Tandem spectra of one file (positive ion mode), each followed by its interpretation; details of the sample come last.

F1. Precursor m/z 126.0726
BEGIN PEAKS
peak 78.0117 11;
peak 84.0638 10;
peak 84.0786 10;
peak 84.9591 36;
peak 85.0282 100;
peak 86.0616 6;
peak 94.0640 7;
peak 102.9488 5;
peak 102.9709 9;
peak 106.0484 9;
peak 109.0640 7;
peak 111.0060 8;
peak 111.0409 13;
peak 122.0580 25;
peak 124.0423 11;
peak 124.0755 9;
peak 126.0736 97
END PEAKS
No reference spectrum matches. Formula: undetermined. It comes off at 2.2 min.

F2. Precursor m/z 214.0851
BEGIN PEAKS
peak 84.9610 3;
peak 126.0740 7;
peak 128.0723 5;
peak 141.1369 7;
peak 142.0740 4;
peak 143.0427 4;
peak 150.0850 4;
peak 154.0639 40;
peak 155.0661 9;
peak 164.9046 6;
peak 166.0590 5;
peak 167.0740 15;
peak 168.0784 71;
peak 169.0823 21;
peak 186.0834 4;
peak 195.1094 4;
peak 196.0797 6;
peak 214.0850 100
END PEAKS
The ion is C13H12NO2+. A better scan would help confirm this. It comes off at 2.2 min.

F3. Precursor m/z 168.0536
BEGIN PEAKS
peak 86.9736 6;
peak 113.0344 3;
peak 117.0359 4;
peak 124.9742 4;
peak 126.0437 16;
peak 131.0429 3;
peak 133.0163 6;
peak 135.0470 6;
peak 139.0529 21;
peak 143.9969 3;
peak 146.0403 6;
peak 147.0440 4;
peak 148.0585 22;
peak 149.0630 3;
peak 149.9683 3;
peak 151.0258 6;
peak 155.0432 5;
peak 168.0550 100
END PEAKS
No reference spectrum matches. Formula: undetermined. Mass differences fit NH3 to 151.0258, H2O + NH3 to 133.0163, C2H2O to 126.0437. It comes off at 2.2 min.

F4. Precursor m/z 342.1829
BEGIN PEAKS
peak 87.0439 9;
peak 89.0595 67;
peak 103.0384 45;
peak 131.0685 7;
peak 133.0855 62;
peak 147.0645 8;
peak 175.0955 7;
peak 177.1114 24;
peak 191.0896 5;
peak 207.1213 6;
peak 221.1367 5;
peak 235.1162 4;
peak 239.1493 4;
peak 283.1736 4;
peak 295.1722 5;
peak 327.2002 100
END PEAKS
Probably not a sample metabolite as such: magnesium adduct ion, MgC18H28N3S+. (p = 0.64). It comes off at 2.4 min.

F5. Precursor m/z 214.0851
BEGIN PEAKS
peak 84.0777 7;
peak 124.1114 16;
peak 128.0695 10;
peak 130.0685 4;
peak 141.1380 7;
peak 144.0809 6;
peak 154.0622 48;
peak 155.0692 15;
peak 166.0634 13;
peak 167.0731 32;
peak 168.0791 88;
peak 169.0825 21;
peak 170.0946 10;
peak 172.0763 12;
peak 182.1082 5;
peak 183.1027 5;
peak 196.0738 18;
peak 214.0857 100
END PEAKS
The ion is C13H12NO2+. A better scan would help confirm this. (p = 0.97). It comes off at 2.2 min.
Peak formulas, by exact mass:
- m/z 144.0809 C10H10N+ loss of C3H2O2
- m/z 166.0634 C12H8N+ loss of CH4O2
- m/z 167.0731 C12H9N+•
- m/z 168.0791 C12H10N+ loss of CH2O2
- m/z 170.0946 C12H12N+ loss of CO2
- m/z 196.0738 C13H10NO+ loss of H2O
- m/z 214.0857 C13H12NO2+ (precursor)

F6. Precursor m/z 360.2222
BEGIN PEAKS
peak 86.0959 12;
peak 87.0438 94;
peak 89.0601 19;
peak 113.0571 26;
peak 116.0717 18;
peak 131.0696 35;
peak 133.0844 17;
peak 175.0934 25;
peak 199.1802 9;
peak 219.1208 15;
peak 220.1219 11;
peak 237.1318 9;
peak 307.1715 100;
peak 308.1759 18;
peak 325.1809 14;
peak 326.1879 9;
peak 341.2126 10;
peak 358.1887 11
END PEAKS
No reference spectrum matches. Formula: undetermined. Low-mass fragments fit 89.0601 C4H9O2+, 87.0438 C4H7O2+, 86.0959 C5H12N+. Commonly read as 89.0601 (polyethylene glycol unit), though other structures fit. It comes off at 2.3 min.

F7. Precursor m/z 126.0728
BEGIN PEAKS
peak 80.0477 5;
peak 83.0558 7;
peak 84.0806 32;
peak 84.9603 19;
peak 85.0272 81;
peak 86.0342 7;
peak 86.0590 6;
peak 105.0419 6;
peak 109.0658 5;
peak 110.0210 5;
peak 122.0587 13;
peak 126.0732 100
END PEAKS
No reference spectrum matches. Formula: undetermined. It comes off at 2.3 min.

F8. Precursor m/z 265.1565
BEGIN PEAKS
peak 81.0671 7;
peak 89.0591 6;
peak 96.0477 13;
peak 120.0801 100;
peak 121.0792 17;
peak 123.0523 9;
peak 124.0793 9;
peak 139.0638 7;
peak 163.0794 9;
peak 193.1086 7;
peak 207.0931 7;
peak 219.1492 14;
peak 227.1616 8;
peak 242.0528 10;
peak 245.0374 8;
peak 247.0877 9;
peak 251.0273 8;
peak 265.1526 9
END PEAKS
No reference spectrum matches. Formula: undetermined. Low-mass fragments fit 89.0591 C4H9O2+. It comes off at 2.2 min.

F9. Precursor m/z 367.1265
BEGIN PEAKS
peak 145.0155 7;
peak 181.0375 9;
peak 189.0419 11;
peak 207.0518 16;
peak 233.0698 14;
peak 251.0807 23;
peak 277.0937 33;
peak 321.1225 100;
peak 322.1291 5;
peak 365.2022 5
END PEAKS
Tentative composition C20H19N2O5+. A better scan would help confirm this. (p = 0.76). It comes off at 2.2 min.
Peak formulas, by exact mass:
- m/z 189.0419 C10H7NO3+•
- m/z 207.0518 C10H9NO4+•
- m/z 233.0698 C15H9N2O+
- m/z 251.0807 C15H11N2O2+
- m/z 277.0937 C14H15NO5+•
- m/z 321.1225 C19H17N2O3+ loss of CH2O2

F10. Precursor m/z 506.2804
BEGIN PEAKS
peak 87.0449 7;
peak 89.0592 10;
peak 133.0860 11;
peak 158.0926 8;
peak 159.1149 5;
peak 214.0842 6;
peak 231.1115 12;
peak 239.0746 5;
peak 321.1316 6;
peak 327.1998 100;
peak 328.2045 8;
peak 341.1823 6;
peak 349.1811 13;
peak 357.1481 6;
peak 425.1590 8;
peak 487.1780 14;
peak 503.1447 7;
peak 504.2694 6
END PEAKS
Likely formula C20H40O13 ([M+NH4]+, ion C20H44NO13+). A better scan would help confirm this. (p = 0.79). It comes off at 2.3 min.
Possible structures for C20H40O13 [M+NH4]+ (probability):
- OCCOCCOCCOCCOCCOCCOCCOC1OC(CO)C(O)C(O)C1O (in silico) 14%
- not listed 86%
Peak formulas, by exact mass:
- m/z 89.0592 C4H9O2+
- m/z 133.0860 C6H13O3+
- m/z 214.0842 C13H12NO2+
- m/z 239.0746 C8H15O8+
- m/z 327.1998 C14H31O8+

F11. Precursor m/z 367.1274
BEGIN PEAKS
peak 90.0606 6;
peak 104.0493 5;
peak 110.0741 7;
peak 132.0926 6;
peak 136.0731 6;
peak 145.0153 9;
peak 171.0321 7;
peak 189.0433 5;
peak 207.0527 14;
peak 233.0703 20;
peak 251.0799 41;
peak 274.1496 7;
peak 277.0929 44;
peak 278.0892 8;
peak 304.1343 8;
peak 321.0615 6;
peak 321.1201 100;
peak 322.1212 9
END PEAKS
Tentative composition C20H19N2O5+. (p = 0.59). It comes off at 2.2 min.
Peak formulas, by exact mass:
- m/z 104.0493 C7H6N+
- m/z 207.0527 C10H9NO4+•
- m/z 233.0703 C15H9N2O+
- m/z 251.0799 C15H11N2O2+
- m/z 277.0929 C14H15NO5+•
- m/z 321.1201 C19H17N2O3+ loss of CH2O2

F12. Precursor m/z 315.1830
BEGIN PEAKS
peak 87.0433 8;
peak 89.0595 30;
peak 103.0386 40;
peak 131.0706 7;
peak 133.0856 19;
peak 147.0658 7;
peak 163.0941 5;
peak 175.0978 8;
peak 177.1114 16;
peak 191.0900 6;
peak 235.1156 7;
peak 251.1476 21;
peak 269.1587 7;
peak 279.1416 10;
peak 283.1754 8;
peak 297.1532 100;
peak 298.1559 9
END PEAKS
Probably not a sample metabolite as such: magnesium adduct ion, MgC15H31O3S+. (p = 0.50). It comes off at 2.2 min.

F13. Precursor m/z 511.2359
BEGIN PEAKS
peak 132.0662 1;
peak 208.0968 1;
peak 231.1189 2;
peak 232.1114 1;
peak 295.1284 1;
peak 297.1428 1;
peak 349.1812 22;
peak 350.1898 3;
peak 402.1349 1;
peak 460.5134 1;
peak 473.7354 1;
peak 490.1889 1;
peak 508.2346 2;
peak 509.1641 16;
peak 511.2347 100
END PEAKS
Tentative composition C20H40NaO13+. Another ion of the same compound would help confirm this. (p = 0.62). It comes off at 2.3 min.
Peak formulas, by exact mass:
- m/z 231.1189 C9H20NaO5+
- m/z 349.1812 C14H30NaO8+
- m/z 511.2347 C20H40NaO13+ (precursor)

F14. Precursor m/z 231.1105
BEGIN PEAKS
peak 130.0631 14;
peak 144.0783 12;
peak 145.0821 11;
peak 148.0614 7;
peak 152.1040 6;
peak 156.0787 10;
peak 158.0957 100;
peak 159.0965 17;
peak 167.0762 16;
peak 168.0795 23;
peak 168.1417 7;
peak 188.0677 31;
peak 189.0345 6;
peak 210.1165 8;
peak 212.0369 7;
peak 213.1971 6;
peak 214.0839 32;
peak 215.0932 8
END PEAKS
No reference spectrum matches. Formula: undetermined. Mass differences fit NH3 to 214.0839. Low-mass fragments fit 158.0957 C11H12N+. It comes off at 2.2 min.

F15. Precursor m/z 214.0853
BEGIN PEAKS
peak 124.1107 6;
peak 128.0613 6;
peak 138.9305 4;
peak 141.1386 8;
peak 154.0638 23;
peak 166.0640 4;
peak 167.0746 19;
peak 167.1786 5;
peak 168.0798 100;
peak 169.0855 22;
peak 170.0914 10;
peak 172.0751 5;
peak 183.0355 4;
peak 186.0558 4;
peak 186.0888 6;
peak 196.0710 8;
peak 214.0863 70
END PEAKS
The ion is C13H12NO2+. A better scan would help confirm this. (p = 0.97). It comes off at 2.3 min.
Peak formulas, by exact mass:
- m/z 154.0638 C11H8N+ loss of C2H4O2
- m/z 166.0640 C12H8N+ loss of CH4O2
- m/z 168.0798 C12H10N+ loss of CH2O2
- m/z 172.0751 C11H10NO+ loss of C2H2O
- m/z 214.0863 C13H12NO2+ (precursor)

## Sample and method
Source: Homo sapiens
Mass spectrometer: maXis
Study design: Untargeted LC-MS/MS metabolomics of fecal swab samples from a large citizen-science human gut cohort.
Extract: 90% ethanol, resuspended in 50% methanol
Clinical group: healthy
Material: feces
Study: AmericanGut3K dataset
Repository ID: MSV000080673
